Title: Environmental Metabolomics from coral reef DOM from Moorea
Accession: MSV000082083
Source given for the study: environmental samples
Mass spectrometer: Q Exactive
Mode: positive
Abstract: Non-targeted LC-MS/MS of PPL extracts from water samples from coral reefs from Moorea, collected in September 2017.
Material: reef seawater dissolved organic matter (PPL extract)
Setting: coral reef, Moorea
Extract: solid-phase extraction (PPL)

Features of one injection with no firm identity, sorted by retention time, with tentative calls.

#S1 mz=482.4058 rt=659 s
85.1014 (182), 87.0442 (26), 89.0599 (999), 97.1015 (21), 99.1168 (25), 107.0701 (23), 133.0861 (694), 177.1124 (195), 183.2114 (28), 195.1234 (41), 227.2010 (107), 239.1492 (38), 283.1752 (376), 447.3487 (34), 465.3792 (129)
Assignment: Small ions: 133.0861 C6H13O3+, 89.0599 C4H9O2+, 85.1014 C6H13+. Often a marker: 133.0861 (polyethylene glycol unit), 89.0599 (polyethylene glycol unit); isomers are possible. No formula scored well. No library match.

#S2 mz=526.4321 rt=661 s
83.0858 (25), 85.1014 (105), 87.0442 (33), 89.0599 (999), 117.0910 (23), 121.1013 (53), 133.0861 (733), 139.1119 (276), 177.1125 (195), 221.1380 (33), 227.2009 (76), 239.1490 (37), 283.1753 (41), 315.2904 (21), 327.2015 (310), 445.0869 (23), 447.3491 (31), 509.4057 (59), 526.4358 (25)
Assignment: Small ions: 139.1119 C9H15O+, 133.0861 C6H13O3+, 121.1013 C9H13+, 89.0599 C4H9O2+, 85.1014 C6H13+. Often a marker: 133.0861 (polyethylene glycol unit), 89.0599 (polyethylene glycol unit); isomers are possible. No formula scored well. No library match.

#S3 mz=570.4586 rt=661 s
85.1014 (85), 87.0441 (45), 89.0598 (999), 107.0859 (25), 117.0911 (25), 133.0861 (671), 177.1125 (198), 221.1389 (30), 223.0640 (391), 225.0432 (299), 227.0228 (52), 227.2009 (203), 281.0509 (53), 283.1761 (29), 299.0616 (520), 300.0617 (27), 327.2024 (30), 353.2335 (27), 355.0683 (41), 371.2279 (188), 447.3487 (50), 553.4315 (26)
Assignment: Likely siloxane background ion. Confidence 0.95.

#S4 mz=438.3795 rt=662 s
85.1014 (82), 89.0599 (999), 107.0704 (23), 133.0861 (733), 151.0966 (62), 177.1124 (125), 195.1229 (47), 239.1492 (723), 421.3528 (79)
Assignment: Small ions: 133.0861 C6H13O3+, 89.0599 C4H9O2+, 85.1014 C6H13+. Often a marker: 133.0861 (polyethylene glycol unit), 89.0599 (polyethylene glycol unit); isomers are possible. No formula scored well. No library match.

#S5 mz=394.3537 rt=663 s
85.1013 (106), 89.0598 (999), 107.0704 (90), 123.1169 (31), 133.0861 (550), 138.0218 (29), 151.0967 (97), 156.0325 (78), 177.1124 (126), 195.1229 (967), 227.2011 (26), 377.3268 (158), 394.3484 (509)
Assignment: Small ions: 151.0967 C6H15O4+, 133.0861 C6H13O3+, 107.0704 C4H11O3+, 89.0598 C4H9O2+, 85.1013 C6H13+. Often a marker: 133.0861 (polyethylene glycol unit), 89.0598 (polyethylene glycol unit); isomers are possible. No formula scored well. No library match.

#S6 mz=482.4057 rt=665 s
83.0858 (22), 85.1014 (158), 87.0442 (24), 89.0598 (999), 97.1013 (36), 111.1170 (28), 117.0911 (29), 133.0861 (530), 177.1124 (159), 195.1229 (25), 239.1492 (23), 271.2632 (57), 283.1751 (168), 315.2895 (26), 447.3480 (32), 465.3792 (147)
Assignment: Small ions: 133.0861 C6H13O3+, 89.0598 C4H9O2+, 85.1014 C6H13+. Often a marker: 133.0861 (polyethylene glycol unit), 89.0598 (polyethylene glycol unit); isomers are possible. No formula scored well. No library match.

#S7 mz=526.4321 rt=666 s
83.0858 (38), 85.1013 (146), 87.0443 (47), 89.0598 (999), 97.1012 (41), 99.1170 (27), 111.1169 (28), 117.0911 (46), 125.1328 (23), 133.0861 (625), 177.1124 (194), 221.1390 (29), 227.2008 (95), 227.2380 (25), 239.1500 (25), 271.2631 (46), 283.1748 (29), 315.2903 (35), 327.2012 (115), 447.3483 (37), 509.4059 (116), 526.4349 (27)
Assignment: Small ions: 133.0861 C6H13O3+, 89.0598 C4H9O2+, 85.1013 C6H13+. Often a marker: 133.0861 (polyethylene glycol unit), 89.0598 (polyethylene glycol unit); isomers are possible. No formula scored well. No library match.

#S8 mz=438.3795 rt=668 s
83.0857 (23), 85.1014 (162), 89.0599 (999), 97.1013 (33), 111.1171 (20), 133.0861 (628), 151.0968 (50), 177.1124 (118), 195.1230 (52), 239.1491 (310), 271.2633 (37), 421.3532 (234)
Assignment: Small ions: 151.0968 C6H15O4+, 133.0861 C6H13O3+, 89.0599 C4H9O2+, 85.1014 C6H13+. Often a marker: 133.0861 (polyethylene glycol unit), 89.0599 (polyethylene glycol unit); isomers are possible. No formula scored well. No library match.

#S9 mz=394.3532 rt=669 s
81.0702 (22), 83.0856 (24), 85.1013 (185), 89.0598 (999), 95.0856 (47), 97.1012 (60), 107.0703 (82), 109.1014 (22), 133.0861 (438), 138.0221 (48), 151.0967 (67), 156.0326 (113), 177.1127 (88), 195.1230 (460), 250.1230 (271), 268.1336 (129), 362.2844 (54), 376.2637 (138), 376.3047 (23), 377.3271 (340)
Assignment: Small ions: 151.0967 C6H15O4+, 133.0861 C6H13O3+, 107.0703 C4H11O3+, 97.1012 C7H13+, 89.0598 C4H9O2+, 85.1013 C6H13+. Often a marker: 133.0861 (polyethylene glycol unit), 89.0598 (polyethylene glycol unit); isomers are possible. No formula scored well. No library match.

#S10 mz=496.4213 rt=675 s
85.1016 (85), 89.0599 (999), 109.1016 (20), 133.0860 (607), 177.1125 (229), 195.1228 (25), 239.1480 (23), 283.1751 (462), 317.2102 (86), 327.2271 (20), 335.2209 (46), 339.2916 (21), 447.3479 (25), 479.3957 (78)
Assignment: Small ions: 133.0860 C6H13O3+, 89.0599 C4H9O2+, 85.1016 C6H13+. Often a marker: 133.0860 (polyethylene glycol unit), 89.0599 (polyethylene glycol unit); isomers are possible. No formula scored well. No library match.

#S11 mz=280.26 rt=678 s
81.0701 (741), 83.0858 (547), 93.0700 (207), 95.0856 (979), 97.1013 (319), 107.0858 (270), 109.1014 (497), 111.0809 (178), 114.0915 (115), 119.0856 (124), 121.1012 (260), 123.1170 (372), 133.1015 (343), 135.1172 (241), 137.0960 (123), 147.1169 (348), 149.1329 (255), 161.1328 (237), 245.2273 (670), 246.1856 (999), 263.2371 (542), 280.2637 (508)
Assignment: No formula scored well. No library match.

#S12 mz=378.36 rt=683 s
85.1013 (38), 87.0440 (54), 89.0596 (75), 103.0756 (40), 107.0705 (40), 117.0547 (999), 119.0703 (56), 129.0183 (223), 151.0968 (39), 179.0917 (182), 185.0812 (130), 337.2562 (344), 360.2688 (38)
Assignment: Small ions: 119.0703 C5H11O3+, 117.0547 C5H9O3+, 89.0596 C4H9O2+, 87.0440 C4H7O2+. No formula scored well. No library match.

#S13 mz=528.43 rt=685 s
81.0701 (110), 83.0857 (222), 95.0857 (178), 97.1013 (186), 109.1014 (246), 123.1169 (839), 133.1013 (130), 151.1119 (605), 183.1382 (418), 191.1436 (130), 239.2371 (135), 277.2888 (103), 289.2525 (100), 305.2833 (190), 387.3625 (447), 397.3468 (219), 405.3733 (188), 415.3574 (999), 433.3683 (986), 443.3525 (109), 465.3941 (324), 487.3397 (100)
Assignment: Small ions: 151.1119 C10H15O+, 133.1013 C10H13+, 123.1169 C9H15+, 109.1014 C8H13+, 97.1013 C7H13+, 95.0857 C7H11+, 83.0857 C6H11+, 81.0701 C6H9+. No formula scored well. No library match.

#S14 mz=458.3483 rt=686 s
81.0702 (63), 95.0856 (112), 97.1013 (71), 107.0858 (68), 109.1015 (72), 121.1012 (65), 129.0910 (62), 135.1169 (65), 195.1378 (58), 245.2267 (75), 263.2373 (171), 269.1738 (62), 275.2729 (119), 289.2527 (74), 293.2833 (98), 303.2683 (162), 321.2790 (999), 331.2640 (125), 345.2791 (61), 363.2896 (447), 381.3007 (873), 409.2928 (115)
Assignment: Small ions: 135.1169 C10H15+, 129.0910 C7H13O2+, 121.1012 C9H13+, 109.1015 C8H13+, 107.0858 C8H11+, 97.1013 C7H13+, 95.0856 C7H11+, 81.0702 C6H9+. No formula scored well. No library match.

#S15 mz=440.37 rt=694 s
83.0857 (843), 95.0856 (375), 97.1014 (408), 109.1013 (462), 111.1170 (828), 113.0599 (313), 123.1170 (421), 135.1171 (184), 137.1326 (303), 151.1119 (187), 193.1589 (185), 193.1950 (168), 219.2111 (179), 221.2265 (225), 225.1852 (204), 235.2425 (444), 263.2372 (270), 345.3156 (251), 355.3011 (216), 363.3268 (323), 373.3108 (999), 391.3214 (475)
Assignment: Small ions: 151.1119 C10H15O+, 137.1326 C10H17+, 135.1171 C10H15+, 123.1170 C9H15+, 113.0599 C6H9O2+, 111.1170 C8H15+, 109.1013 C8H13+, 97.1014 C7H13+, 95.0856 C7H11+, 83.0857 C6H11+. No formula scored well. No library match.

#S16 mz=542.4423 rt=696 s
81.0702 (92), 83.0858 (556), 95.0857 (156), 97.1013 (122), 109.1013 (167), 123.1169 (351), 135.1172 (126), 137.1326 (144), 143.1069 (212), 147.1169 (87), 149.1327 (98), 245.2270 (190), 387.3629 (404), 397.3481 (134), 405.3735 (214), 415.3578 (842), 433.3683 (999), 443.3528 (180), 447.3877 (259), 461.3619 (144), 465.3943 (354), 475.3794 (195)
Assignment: Small ions: 149.1327 C11H17+, 147.1169 C11H15+, 143.1069 C8H15O2+, 137.1326 C10H17+, 135.1172 C10H15+, 123.1169 C9H15+, 109.1013 C8H13+, 97.1013 C7H13+, 95.0857 C7H11+, 83.0858 C6H11+, 81.0702 C6H9+. No formula scored well. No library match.

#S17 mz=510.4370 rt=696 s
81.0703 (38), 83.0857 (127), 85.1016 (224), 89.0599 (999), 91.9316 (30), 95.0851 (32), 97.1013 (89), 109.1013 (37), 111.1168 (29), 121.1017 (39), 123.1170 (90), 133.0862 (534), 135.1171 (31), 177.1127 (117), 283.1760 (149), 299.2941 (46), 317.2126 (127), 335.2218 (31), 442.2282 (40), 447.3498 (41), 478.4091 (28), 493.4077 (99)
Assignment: Small ions: 133.0862 C6H13O3+, 123.1170 C9H15+, 97.1013 C7H13+, 89.0599 C4H9O2+, 85.1016 C6H13+, 83.0857 C6H11+. Often a marker: 133.0862 (polyethylene glycol unit), 89.0599 (polyethylene glycol unit); isomers are possible. No formula scored well. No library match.

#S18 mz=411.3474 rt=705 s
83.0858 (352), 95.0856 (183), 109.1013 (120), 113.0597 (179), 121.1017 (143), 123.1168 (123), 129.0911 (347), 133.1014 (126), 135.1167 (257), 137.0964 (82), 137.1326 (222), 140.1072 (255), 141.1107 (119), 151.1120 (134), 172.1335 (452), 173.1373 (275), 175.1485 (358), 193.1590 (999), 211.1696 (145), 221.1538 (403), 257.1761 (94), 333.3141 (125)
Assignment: Small ions: 172.1335 C9H18NO2+, 151.1120 C10H15O+, 140.1072 C8H14NO+, 137.1326 C10H17+, 137.0964 C9H13O+, 135.1167 C10H15+, 133.1014 C10H13+, 129.0911 C7H13O2+, 123.1168 C9H15+, 121.1017 C9H13+, 113.0597 C6H9O2+, 109.1013 C8H13+, 95.0856 C7H11+, 83.0858 C6H11+. No formula scored well. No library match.

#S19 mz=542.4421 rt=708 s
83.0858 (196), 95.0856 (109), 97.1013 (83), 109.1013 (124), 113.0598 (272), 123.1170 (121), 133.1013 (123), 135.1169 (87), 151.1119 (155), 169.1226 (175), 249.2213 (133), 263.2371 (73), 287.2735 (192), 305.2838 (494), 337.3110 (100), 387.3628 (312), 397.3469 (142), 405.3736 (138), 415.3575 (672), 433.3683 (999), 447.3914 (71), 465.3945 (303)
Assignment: Small ions: 169.1226 C10H17O2+, 151.1119 C10H15O+, 135.1169 C10H15+, 133.1013 C10H13+, 123.1170 C9H15+, 113.0598 C6H9O2+, 109.1013 C8H13+, 97.1013 C7H13+, 95.0856 C7H11+, 83.0858 C6H11+. No formula scored well. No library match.

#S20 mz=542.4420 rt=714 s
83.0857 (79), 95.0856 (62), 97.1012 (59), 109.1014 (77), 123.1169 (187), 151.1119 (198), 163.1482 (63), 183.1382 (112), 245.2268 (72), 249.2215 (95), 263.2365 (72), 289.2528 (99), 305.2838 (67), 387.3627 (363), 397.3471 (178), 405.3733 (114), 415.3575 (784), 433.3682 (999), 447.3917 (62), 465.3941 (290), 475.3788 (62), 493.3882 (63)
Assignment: Small ions: 163.1482 C12H19+, 151.1119 C10H15O+, 123.1169 C9H15+, 109.1014 C8H13+, 97.1012 C7H13+, 95.0856 C7H11+, 83.0857 C6H11+. No formula scored well. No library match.

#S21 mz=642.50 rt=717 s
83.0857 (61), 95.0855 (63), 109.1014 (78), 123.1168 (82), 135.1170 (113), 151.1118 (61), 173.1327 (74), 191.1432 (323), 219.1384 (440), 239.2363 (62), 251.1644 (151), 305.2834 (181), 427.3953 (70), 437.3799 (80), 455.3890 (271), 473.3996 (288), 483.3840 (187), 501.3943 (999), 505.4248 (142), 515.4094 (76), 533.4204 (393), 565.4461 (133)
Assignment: Small ions: 173.1327 C13H17+, 151.1118 C10H15O+, 135.1170 C10H15+, 123.1168 C9H15+, 109.1014 C8H13+, 95.0855 C7H11+, 83.0857 C6H11+. No formula scored well. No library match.

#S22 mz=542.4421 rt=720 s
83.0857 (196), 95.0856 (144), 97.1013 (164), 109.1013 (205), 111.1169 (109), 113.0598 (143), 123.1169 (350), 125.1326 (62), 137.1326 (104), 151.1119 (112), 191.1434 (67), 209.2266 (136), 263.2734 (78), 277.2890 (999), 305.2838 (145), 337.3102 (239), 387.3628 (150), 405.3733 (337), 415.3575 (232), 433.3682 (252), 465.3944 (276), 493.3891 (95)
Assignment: Small ions: 151.1119 C10H15O+, 137.1326 C10H17+, 125.1326 C9H17+, 123.1169 C9H15+, 113.0598 C6H9O2+, 111.1169 C8H15+, 109.1013 C8H13+, 97.1013 C7H13+, 95.0856 C7H11+, 83.0857 C6H11+. No formula scored well. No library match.
